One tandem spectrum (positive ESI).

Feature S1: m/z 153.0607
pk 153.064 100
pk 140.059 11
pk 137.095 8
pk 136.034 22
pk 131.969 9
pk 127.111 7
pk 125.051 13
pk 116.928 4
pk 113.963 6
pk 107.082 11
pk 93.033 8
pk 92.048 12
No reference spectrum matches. No confident formula. Losses from the precursor: NH3 to 136.034. RT 0.7 min.

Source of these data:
Sample origin: Homo sapiens
Mass spectrometer: maXis 4G
Preparation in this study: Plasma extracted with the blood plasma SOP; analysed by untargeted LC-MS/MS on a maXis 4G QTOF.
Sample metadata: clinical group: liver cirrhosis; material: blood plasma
Data set: Nobel twin study blood plasma
MassIVE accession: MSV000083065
